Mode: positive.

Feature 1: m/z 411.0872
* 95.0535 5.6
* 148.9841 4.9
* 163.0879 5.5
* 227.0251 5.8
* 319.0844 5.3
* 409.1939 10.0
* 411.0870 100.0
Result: Reads as inorganic or metal-containing ion. This scan alone may not settle the call. (p = 0.78). Elutes at 5.4 min.

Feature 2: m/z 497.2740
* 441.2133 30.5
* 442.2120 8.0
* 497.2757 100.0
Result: Tentative composition C26H34N8NaO+. This scan alone may not settle the call. (p = 0.70). Elutes at 5.7 min.
Assigned peaks: 441.2133 C22H26N8NaO+ (C4H8 lost); 497.2757 precursor

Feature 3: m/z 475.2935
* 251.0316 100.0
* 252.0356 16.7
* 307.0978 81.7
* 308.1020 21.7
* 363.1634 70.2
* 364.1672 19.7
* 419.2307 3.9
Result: Tentative composition C26H35N8O+. Another ion of the same compound would help confirm this. Much of the strong signal is not assigned to this ion. Elutes at 5.7 min.

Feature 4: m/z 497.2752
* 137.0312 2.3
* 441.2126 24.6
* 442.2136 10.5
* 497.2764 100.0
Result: Tentative composition C26H34N8NaO+. This scan alone may not settle the call. (p = 0.78). Elutes at 5.7 min.
Assigned peaks: 441.2126 C22H26N8NaO+ (C4H8 lost); 497.2764 precursor

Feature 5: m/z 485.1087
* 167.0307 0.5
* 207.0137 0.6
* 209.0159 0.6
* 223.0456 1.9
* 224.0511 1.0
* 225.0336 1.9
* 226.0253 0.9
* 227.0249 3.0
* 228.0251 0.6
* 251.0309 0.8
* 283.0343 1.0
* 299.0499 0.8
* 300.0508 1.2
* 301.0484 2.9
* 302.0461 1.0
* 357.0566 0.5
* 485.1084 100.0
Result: Reads as siloxane background ion. This scan alone may not settle the call. (p = 0.93). Elutes at 5.8 min.

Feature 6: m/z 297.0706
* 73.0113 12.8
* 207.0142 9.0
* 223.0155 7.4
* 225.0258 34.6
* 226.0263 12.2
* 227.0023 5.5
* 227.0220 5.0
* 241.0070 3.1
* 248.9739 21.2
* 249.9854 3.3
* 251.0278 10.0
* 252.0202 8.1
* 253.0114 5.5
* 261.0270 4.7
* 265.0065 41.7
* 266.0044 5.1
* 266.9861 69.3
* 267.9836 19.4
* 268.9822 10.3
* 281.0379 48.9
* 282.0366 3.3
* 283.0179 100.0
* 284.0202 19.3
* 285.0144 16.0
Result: Reads as metal adduct ion. (p = 0.70). Elutes at 5.8 min.

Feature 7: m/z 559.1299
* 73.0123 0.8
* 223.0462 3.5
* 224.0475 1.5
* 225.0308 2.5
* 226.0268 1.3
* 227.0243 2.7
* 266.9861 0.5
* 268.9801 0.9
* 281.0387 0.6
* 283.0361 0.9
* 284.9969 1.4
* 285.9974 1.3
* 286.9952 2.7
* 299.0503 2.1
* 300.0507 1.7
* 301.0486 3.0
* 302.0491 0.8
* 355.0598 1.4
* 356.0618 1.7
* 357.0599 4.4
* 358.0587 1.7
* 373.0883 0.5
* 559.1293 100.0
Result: Tentative composition C26H25ClN6NaO3S+. This scan alone may not settle the call. (p = 0.69). Elutes at 6.2 min.
Assigned peaks: 223.0462 C6H9ClN6Na+; 268.9801 C13H7ClNaOS+; 285.9974 C9H4ClN6NaO2+•; 356.0618 C18H15ClN3OS+; 559.1293 precursor
Structure candidates for C26H25ClN6O3S [M+Na]+, most likely first: N#CCCN(C1CCCC1)S(=O)(=O)c1ccc(Nc2ncc3c(n2)-c2ccc(Cl)cc2NC(=O)C3)cc1: 0.08; [C-]#[N+]CCN(C1CCCC1)S(=O)(=O)c1ccc(Nc2ncc3c(n2)-c2ccc(Cl)cc2NC(=O)C3)cc1: 0.03; not listed: 0.89

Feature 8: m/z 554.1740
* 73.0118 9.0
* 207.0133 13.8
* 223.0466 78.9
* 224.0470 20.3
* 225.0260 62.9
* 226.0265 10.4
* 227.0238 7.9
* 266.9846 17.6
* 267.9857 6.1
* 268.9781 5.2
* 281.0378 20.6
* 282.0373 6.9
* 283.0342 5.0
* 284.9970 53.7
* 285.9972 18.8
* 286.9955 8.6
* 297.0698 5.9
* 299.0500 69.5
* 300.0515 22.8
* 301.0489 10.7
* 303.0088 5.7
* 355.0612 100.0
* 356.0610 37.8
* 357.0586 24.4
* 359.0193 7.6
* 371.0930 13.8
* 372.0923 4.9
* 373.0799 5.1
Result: Tentative composition C26H29ClN7O3S+. Another ion of the same compound would help confirm this. (p = 0.60). Elutes at 6.2 min.
Assigned peaks: 285.9972 C14H7ClN2OS+•; 301.0489 C14H10ClN4O2+; 355.0612 C15H11N6O3S+; 356.0610 C18H15ClN3OS+; 373.0799 C16H14ClN6O3+

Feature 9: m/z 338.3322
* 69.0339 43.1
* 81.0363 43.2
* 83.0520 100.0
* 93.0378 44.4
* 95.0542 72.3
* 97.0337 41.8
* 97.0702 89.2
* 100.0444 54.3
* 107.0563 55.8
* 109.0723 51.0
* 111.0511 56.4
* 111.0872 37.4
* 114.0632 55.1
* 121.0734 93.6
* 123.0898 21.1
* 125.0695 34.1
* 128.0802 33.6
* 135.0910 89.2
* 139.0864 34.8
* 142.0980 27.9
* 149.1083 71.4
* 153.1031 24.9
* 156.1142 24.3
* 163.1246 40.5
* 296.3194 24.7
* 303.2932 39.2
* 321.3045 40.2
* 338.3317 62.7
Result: Precursor loses NH3 to 321.3045. Small ions: 69.0339 C4H5O+. Elutes at 6.8 min.

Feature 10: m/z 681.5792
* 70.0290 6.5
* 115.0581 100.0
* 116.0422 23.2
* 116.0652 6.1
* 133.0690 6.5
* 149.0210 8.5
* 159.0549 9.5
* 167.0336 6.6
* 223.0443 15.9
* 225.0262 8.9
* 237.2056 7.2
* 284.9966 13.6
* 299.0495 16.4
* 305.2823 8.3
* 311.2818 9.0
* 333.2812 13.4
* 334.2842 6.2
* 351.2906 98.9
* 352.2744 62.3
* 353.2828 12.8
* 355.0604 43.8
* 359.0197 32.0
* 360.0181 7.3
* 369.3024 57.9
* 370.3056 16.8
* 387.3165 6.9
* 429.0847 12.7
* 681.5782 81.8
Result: Small ions: 159.0549 C9H7N2O+, 70.0290 C3H4NO+. Elutes at 6.8 min.

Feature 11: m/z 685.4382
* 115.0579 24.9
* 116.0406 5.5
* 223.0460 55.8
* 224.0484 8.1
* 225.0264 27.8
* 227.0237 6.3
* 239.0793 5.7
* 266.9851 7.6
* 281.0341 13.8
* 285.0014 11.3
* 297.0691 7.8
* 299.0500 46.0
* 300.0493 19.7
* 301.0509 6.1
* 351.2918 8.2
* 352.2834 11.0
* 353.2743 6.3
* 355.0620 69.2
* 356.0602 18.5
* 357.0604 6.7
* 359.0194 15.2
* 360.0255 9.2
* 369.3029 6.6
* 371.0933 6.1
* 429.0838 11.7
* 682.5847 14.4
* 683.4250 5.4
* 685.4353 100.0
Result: The ion is C42H63NaO4P+. Another ion of the same compound would help confirm this. Elutes at 7.5 min.

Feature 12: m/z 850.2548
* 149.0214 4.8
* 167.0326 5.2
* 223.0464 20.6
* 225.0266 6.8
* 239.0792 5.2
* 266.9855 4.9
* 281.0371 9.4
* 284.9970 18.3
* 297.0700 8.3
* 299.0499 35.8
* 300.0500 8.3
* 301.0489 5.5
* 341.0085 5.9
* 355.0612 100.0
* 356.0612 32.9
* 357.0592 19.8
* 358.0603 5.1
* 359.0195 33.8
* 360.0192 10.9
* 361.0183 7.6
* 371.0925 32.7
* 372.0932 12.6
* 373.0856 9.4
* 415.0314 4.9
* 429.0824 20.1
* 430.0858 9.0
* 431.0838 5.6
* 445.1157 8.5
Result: Tentative composition C42H44NO18+. Another ion of the same compound would help confirm this. (p = 0.77). Elutes at 7.5 min.
Assigned peaks: 284.9970 C6H7NO12+•; 300.0500 C15H10NO6+; 356.0612 C14H14NO10+; 357.0592 C18H13O8+; 360.0192 C12H10NO12+; 361.0183 C16H9O10+; 371.0925 C23H15O5+; 429.0824 C21H17O10+

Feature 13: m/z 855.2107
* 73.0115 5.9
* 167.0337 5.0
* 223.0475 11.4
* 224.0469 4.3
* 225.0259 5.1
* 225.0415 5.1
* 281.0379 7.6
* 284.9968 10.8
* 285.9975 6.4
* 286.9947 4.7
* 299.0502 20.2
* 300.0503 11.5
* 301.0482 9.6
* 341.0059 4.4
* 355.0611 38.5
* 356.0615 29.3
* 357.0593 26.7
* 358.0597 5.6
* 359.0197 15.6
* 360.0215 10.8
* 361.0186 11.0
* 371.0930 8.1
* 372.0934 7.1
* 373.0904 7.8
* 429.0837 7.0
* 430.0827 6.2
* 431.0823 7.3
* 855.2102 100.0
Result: Tentative composition C42H40NaO18+. This scan alone may not settle the call. (p = 0.77). Elutes at 7.7 min.
Assigned peaks: 167.0337 C8H7O4+; 224.0469 C14H8O3+•; 301.0482 C17H10NaO4+; 361.0186 C16H9O10+; 373.0904 C17H18NaO8+; 429.0837 C12H22NaO15+; 855.2102 precursor

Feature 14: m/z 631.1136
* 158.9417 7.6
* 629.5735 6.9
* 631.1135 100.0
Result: Reads as inorganic or metal-containing ion. This scan alone may not settle the call. (p = 0.78). Elutes at 8.2 min.

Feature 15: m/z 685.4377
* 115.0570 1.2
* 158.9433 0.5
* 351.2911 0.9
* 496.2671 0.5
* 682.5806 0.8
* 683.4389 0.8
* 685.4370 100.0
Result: Tentative composition C42H63NaO4P+. Another ion of the same compound would help confirm this. Elutes at 8.3 min.

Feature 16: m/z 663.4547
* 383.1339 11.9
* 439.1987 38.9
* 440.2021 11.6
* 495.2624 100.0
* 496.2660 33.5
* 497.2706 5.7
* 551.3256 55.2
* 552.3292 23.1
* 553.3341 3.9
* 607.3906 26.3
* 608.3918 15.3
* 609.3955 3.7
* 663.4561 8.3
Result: The ion is C42H64O4P+. This scan alone may not settle the call. Elutes at 8.4 min.

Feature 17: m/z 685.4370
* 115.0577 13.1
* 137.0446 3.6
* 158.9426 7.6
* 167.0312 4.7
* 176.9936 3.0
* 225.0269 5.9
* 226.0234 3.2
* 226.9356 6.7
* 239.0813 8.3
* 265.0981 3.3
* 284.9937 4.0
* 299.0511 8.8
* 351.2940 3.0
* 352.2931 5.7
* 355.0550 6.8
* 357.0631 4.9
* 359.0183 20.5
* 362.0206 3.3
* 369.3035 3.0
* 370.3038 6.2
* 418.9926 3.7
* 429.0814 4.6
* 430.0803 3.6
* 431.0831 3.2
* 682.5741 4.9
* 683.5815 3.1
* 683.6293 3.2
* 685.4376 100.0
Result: Tentative composition C42H63NaO4P+. Another ion of the same compound would help confirm this. Elutes at 9.0 min.

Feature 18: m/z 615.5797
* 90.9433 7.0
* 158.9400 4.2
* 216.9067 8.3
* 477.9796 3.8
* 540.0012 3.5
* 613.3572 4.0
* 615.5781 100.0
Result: Reads as inorganic or metal-containing ion. (p = 0.65). Elutes at 9.1 min.

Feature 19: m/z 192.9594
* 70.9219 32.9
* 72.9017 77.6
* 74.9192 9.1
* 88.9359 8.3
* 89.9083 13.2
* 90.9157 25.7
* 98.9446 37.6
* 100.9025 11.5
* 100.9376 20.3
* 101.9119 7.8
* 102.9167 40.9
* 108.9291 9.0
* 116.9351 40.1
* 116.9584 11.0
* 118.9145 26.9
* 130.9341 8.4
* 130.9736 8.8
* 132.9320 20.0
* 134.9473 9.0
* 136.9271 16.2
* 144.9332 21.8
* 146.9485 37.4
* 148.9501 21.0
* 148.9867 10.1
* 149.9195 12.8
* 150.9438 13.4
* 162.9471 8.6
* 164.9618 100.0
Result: Reads as inorganic or metal-containing ion. (p = 0.80). Elutes at 9.5 min.

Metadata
MS platform: impact HD
Study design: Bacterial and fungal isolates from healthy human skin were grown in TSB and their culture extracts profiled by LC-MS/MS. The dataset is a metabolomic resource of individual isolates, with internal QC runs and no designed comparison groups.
Sample metadata: run type: pooled QC
Dataset: Human Skin Microbiome Isolates
Keywords: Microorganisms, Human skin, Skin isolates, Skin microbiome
